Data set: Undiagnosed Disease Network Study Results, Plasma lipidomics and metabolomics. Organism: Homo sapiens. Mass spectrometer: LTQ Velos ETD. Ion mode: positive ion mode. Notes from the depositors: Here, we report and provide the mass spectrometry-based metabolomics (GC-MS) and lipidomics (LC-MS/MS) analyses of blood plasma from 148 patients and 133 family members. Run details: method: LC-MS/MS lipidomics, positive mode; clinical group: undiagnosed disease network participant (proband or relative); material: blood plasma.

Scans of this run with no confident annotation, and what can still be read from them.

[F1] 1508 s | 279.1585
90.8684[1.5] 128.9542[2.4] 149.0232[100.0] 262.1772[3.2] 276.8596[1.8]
C16H23O4+; most likely C16H22O4 as [M+H]+. No structure assigned. Confidence 0.98.
Candidates for C16H22O4 [M+H]+, with the chance of each: Dibutyl phthalate, CCCCOC(=O)c1ccccc1C(=O)OCCCC 0.30; Diisobutyl phthalate, CC(C)COC(=O)c1ccccc1C(=O)OCC(C)C 0.11; MEHP, CCCCC(CC)COC(=O)c1ccccc1C(=O)O 0.07; Octyl hydrogen phthalate, CCCCCCCCOC(=O)c1ccccc1C(=O)O 0.05; other 0.47
Assigned peaks: 149.0232 = C8H5O3+

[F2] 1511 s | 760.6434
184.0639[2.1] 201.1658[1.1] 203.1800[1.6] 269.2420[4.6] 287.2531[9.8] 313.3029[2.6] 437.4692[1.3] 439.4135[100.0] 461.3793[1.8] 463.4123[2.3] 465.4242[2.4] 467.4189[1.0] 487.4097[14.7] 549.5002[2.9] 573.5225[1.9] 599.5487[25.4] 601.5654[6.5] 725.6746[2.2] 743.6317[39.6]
Composition C47H86NO6+; not identified further. A better scan would help confirm this. Confidence 0.97.
Assigned peaks: 439.4135 = C28H55O3+

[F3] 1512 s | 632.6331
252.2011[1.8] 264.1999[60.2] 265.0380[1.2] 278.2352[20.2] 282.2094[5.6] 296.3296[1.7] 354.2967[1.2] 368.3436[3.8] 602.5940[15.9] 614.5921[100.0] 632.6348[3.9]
Tentative composition C42H82NO2+. A better scan would help confirm this. Much of the strong signal is not assigned to this ion.

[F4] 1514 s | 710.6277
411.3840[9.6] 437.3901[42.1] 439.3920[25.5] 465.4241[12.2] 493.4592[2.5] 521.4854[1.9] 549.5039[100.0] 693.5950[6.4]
Composition C43H84NO6+; not identified further. A better scan would help confirm this.

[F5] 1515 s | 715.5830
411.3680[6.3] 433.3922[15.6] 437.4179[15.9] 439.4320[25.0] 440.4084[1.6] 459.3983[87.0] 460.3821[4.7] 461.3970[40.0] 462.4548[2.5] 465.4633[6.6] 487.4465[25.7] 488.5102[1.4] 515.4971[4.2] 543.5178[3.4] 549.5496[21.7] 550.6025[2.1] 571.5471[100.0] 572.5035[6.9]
Tentative composition C43H80NaO6+.
Assigned peaks: 571.5471 = C39H71O2+; 487.4465 = C31H60NaO2+

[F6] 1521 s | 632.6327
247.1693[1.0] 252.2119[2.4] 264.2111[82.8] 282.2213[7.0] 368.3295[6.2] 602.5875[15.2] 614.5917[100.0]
Tentative composition C42H82NO2+. A better scan would help confirm this. Much of the strong signal is not assigned to this ion.

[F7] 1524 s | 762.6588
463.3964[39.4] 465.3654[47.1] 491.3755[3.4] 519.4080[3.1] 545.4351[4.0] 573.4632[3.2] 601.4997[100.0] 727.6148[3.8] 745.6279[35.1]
Composition C47H88NO6+; not identified further. A better scan would help confirm this. Much of the strong signal is not assigned to this ion.

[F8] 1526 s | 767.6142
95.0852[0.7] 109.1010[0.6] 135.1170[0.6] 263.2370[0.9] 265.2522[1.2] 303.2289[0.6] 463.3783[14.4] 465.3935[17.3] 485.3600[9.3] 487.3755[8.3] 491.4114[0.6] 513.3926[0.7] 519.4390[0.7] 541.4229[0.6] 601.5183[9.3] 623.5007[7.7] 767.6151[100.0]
Tentative composition C47H84NaO6+.
Assigned peaks: 767.6151 = precursor; 623.5007 = C39H68NaO4+; 487.3755 = C29H52NaO4+; 485.3600 = C29H50NaO4+; 465.3935 = C29H53O4+; 463.3783 = C29H51O4+; 265.2522 = C18H33O+; 263.2370 = C18H31O+
